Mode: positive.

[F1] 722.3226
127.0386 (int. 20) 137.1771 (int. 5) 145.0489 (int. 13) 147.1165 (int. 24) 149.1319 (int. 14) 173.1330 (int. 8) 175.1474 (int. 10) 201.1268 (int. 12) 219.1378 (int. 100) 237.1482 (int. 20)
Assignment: Fragments with one fitting formula: 149.1319 C11H17+, 147.1165 C11H15+, 145.0489 C6H9O4+, 127.0386 C6H7O3+. No formula scored well. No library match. Retention time: 10.8 min.

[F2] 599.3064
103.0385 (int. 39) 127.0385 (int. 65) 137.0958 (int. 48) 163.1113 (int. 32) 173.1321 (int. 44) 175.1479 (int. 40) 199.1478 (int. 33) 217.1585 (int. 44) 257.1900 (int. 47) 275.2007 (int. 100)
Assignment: The ion is C30H47O12+. Retention time: 10.8 min.
Peak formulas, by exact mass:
- m/z 103.0385 C4H7O3+
- m/z 127.0385 C6H7O3+
- m/z 137.0958 C9H13O+
- m/z 163.1113 C11H15O+
- m/z 173.1321 C13H17+
- m/z 175.1479 C13H19+
- m/z 199.1478 C15H19+
- m/z 217.1585 C15H21O+
- m/z 257.1900 C18H25O+

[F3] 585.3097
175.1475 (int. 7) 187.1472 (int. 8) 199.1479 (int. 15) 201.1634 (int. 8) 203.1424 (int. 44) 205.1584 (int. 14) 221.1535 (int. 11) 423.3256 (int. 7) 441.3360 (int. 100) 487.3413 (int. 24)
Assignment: Likely formula C30H48O9S ([M+H]+, ion C30H49O9S+). Retention time: 10.8 min.
Peak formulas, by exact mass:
- m/z 175.1475 C13H19+
- m/z 187.1472 C14H19+
- m/z 199.1479 C15H19+
- m/z 201.1634 C15H21+
- m/z 203.1424 C14H19O+
- m/z 205.1584 C14H21O+
- m/z 221.1535 C14H21O2+
- m/z 441.3360 C29H45O3+
- m/z 487.3413 C30H47O5+ (H2O4S lost)

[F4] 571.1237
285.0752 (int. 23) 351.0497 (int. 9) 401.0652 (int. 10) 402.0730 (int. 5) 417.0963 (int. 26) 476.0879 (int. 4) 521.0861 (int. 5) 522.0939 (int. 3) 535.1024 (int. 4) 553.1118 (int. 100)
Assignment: Likely formula C31H22O11 ([M+H]+, ion C31H23O11+). Retention time: 10.8 min.
Peak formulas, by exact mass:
- m/z 285.0752 C16H13O5+
- m/z 351.0497 C19H11O7+
- m/z 401.0652 C23H13O7+
- m/z 417.0963 C24H17O7+
- m/z 521.0861 C30H17O9+ (CH6O2 lost)
- m/z 553.1118 C31H21O10+ (H2O lost)

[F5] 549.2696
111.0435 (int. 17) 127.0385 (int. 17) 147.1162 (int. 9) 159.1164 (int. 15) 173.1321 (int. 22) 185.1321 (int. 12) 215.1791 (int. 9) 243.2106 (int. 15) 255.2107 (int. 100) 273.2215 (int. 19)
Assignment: Ion formula probably C29H41O10+. Retention time: 10.8 min.
Peak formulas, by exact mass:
- m/z 111.0435 C6H7O2+
- m/z 127.0385 C6H7O3+
- m/z 147.1162 C11H15+
- m/z 159.1164 C12H15+
- m/z 173.1321 C13H17+
- m/z 185.1321 C14H17+
- m/z 215.1791 C16H23+
- m/z 243.2106 C18H27+
- m/z 255.2107 C19H27+

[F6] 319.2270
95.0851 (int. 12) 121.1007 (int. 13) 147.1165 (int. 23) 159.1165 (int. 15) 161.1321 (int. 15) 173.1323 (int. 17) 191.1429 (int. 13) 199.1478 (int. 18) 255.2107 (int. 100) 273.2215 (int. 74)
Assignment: Likely formula C20H30O3 ([M+H]+, ion C20H31O3+). Retention time: 10.8 min.
Peak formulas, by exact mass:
- m/z 95.0851 C7H11+
- m/z 121.1007 C9H13+
- m/z 147.1165 C11H15+
- m/z 159.1165 C12H15+
- m/z 161.1321 C12H17+
- m/z 173.1323 C13H17+
- m/z 191.1429 C13H19O+
- m/z 199.1478 C15H19+
- m/z 255.2107 C19H27+ (CH2O2 + H2O lost)
Candidates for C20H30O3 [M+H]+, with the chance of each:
- Isosteviol, CC12CCC3C(CCC4C(C)(C(=O)O)CCCC34C)(CC1=O)C2 0.12
- Steviol, C=C1CC23CCC4C(C)(C(=O)O)CCCC4(C)C2CCC1(O)C3 0.04
- not listed 0.84

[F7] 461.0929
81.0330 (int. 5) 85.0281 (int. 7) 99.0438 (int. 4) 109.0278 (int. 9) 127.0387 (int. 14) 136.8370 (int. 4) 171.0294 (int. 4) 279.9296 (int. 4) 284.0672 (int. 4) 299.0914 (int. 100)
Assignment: Fragments with one fitting formula: 127.0387 C6H7O3+, 109.0278 C6H5O2+, 85.0281 C4H5O2+, 81.0330 C5H5O+. No formula scored well. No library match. Retention time: 10.8 min.

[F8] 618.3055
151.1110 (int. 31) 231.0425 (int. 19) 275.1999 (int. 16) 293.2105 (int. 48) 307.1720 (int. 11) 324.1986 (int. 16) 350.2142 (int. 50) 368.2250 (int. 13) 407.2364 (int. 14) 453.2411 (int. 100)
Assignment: Likely formula C28H47N3O10S ([M+H]+, ion C28H48N3O10S+). Retention time: 10.8 min.
Peak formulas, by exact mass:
- m/z 151.1110 C10H15O+
- m/z 275.1999 C18H27O2+
- m/z 293.2105 C18H29O3+
- m/z 307.1720 C18H27O2S+
- m/z 324.1986 C18H30NO2S+
- m/z 350.2142 C20H32NO2S+
- m/z 368.2250 C20H34NO3S+
- m/z 407.2364 C18H35N2O8+
- m/z 453.2411 C23H37N2O5S+

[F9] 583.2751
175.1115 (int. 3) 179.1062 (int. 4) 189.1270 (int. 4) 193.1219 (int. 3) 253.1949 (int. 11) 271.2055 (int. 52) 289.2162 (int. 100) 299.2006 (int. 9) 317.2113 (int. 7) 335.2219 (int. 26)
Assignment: Likely formula C29H42O12 ([M+H]+, ion C29H43O12+). Retention time: 10.8 min.
Peak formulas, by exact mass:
- m/z 189.1270 C13H17O+
- m/z 253.1949 C19H25+
- m/z 271.2055 C19H27O+
- m/z 289.2162 C19H29O2+

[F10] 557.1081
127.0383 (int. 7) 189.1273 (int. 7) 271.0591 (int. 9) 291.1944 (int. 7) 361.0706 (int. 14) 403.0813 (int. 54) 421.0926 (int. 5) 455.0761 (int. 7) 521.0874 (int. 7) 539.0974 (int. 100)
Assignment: Likely formula C30H20O11 ([M+H]+, ion C30H21O11+). Retention time: 10.9 min.

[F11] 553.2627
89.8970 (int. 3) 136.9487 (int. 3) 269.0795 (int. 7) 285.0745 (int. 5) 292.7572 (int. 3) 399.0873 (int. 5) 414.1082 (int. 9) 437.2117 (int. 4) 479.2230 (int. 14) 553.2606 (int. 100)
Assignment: Ion formula probably C26H42NaO11+. A better scan would help confirm this. Retention time: 10.9 min.
Peak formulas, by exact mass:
- m/z 269.0795 C16H13O4+
- m/z 285.0745 C16H13O5+
- m/z 399.0873 C15H20NaO11+
- m/z 479.2230 C23H36NaO9+ (C3H6O2 lost)
- m/z 553.2606 precursor

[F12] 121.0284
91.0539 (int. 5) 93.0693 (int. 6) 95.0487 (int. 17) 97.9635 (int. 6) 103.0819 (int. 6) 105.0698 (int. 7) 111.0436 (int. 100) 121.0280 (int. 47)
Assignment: The ion is C7H5O2+. Some main peaks are unassigned, so the spectrum may be mixed. Retention time: 10.9 min.

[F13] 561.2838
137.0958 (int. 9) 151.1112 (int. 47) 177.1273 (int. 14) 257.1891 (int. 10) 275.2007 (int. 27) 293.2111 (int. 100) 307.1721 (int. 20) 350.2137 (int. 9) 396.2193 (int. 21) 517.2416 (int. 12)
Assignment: Fragments with one fitting formula: 151.1112 C10H15O+, 137.0958 C9H13O+. No formula scored well. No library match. Retention time: 10.9 min.

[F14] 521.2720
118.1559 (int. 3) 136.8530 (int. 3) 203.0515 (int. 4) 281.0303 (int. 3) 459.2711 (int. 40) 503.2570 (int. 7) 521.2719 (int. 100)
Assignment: Ion formula probably C26H42NaO9+. A better scan would help confirm this. Retention time: 11.0 min.
Peak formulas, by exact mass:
- m/z 203.0515 C6H12NaO6+
- m/z 459.2711 C25H40NaO6+ (CH2O3 lost)
- m/z 521.2719 precursor
Candidates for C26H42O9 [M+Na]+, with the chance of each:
- CC1(C(=O)OC2OC(CO)C(O)C(O)C2O)CCCC2(C)C3CCC4CC3(CCC12)CC4(O)CO 0.12
- not listed 0.88

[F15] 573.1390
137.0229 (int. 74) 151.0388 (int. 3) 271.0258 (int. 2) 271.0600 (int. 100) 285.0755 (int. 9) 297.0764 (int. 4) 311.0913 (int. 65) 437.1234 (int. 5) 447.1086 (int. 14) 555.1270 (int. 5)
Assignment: Ion formula probably C31H25O11+. Retention time: 11.1 min.
Peak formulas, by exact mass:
- m/z 137.0229 C7H5O3+
- m/z 271.0600 C15H11O5+
- m/z 285.0755 C16H13O5+
- m/z 311.0913 C18H15O5+
- m/z 555.1270 C31H23O10+ (H2O lost)

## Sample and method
Source: Sorghum bicolor
Acquired on: Orbitrap Fusion
Preparation in this study: Roots ground under dry ice, methanol-chloroform-water extraction, polar phase concentrated 5x; Acquity HSS T3 UPLC, water/acetonitrile with formic acid, Orbitrap Fusion, positive ESI, data-dependent HCD MS2.
Material: root
Strain: accession PI29
Method: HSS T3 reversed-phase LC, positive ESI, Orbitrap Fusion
Data set: Sorghum Root Metabolomics
Keywords: Sorghum, root, plant
Repository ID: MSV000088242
